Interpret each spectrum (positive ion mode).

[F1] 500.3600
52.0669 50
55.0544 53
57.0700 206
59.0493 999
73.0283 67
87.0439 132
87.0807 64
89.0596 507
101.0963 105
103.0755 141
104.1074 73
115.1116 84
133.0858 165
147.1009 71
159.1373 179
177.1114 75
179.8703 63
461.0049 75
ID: By mass alone: 89.0596 C4H9O2+, 59.0493 C3H7O+, 57.0700 C4H9+. RT = 434 s

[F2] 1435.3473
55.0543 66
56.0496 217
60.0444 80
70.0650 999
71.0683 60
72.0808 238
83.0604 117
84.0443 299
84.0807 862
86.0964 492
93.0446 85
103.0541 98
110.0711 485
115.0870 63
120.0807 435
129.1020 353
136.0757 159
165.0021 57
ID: By mass alone: 86.0964 C5H12N+, 84.0807 C5H10N+, 70.0650 C4H8N+. RT = 428 s

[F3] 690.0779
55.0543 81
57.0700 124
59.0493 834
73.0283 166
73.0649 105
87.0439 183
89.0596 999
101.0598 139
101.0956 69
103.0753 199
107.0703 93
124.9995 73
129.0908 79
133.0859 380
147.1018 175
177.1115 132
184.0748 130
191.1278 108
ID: By mass alone: 133.0859 C6H13O3+, 89.0596 C4H9O2+, 59.0493 C3H7O+. Tentative formulas, best first: C25H24NO22+, score 0.56. RT = 531 s

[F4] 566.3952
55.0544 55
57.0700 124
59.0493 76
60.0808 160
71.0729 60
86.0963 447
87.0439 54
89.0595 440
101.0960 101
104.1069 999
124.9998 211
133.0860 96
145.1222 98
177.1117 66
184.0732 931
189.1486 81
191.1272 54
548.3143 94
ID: By mass alone: 104.1069 C5H14NO+, 89.0595 C4H9O2+, 86.0963 C5H12N+. Tentative formulas, best first: C32H57NO5P+, score 0.11; C34H52N3O4+, score 0.10. RT = 424 s

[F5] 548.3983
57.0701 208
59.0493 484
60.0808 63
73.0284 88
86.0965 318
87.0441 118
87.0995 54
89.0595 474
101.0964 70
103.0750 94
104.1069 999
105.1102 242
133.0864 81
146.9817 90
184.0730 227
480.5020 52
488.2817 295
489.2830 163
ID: By mass alone: 104.1069 C5H14NO+, 89.0595 C4H9O2+, 59.0493 C3H7O+. Tentative formulas, best first: C29H58NO6S+, score 0.12. RT = 489 s

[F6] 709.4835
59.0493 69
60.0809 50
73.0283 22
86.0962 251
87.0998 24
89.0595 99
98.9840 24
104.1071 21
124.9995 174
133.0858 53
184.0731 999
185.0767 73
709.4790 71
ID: Composition C36H71NO10P+; not identified further. Class: Glycerophospholipids. What was isolated is the M+1 isotope of that ion. RT = 540 s

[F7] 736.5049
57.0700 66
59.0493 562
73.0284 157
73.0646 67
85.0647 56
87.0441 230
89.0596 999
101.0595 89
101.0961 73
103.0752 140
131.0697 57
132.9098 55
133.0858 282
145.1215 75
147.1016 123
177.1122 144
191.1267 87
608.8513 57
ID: By mass alone: 133.0858 C6H13O3+, 89.0596 C4H9O2+, 59.0493 C3H7O+. RT = 531 s

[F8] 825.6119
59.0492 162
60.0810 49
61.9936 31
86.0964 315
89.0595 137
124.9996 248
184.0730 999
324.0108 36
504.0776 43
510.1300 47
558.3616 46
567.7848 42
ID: Assigned ions: 184.0730 C5H15NO4P+, 124.9996 C2H6O4P+, 86.0964 C5H12N+, 59.0492 C3H7O+. Likely formula C46H82NO8P ([M+NH4]+, ion C46H86N2O8P+). RT = 539 s

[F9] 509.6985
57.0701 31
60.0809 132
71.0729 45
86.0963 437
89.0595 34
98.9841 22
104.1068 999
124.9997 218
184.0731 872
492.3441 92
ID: By mass alone: 104.1068 C5H14NO+, 86.0963 C5H12N+, 60.0809 C3H10N+. RT = 472 s

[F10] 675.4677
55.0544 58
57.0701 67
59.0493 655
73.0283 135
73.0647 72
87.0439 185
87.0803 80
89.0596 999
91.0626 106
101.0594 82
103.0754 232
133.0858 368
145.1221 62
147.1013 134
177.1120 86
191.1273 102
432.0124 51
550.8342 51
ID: Tentative formulas, best first: C36H67O11+, score 0.72. Top candidate: [M+H]+ of C36H66O11. Under C36H67O11+: peaks explained: 133.0858 C6H13O3+, 103.0754 C5H11O2+, 89.0596 C4H9O2+, 59.0493 C3H7O+. RT = 539 s

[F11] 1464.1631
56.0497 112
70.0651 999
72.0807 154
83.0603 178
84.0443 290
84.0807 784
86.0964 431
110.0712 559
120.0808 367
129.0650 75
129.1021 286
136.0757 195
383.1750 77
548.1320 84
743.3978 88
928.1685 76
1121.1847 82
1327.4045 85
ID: By mass alone: 110.0712 C5H8N3+, 84.0807 C5H10N+, 70.0651 C4H8N+. RT = 421 s

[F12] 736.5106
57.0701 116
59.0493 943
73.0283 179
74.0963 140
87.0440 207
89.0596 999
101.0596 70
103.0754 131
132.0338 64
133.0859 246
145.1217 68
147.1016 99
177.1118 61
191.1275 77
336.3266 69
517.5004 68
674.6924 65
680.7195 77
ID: Tentative formulas, best first: C38H75NO10P+, score 0.73; C40H70N3O9+, score 0.22. Top candidate: [M+H]+ of C38H74NO10P. Under C38H75NO10P+: peaks explained: 87.0440 C4H7O2+, 59.0493 C3H7O+. RT = 553 s

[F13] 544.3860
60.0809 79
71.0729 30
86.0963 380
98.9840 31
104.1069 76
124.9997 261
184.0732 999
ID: By mass alone: 104.1069 C5H14NO+, 86.0963 C5H12N+, 60.0809 C3H10N+. RT = 431 s

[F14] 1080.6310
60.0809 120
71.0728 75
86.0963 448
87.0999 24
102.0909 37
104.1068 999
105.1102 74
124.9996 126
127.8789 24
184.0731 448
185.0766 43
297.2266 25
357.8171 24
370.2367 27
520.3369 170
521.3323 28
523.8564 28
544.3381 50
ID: By mass alone: 104.1068 C5H14NO+, 86.0963 C5H12N+, 60.0809 C3H10N+. RT = 441 s

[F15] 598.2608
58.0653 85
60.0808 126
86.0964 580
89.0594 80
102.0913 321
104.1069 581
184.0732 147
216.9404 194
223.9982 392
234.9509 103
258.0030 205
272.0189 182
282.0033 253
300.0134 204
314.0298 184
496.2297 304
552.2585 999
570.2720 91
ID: By mass alone: 104.1069 C5H14NO+, 102.0913 C5H12NO+, 86.0964 C5H12N+. RT = 458 s

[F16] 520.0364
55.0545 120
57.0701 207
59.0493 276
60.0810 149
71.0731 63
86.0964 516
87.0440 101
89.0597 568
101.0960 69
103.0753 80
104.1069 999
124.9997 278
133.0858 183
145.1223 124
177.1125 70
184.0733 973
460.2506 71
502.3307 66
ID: By mass alone: 104.1069 C5H14NO+, 89.0597 C4H9O2+, 86.0964 C5H12N+. RT = 459 s

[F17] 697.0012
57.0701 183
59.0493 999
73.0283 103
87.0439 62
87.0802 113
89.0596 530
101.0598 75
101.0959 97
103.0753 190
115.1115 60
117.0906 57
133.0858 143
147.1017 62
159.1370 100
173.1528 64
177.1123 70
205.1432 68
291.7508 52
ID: By mass alone: 103.0753 C5H11O2+, 89.0596 C4H9O2+, 59.0493 C3H7O+. RT = 492 s

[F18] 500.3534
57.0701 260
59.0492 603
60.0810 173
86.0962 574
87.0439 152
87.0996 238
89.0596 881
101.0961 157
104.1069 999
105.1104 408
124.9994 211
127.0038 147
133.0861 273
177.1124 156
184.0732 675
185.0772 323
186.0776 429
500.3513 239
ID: By mass alone: 104.1069 C5H14NO+, 89.0596 C4H9O2+, 59.0492 C3H7O+. RT = 452 s

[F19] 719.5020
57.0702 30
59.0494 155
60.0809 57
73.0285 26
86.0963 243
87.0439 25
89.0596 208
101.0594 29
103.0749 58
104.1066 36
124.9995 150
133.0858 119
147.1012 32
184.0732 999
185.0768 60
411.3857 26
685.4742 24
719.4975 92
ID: By mass alone: 89.0596 C4H9O2+, 86.0963 C5H12N+, 59.0494 C3H7O+. RT = 546 s

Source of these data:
Source: Mus musculus
Mass spectrometer: Q Exactive
Extract: 70% methanol
Material: blood serum
Study: BAAT knockout mouse metabolome
Accession: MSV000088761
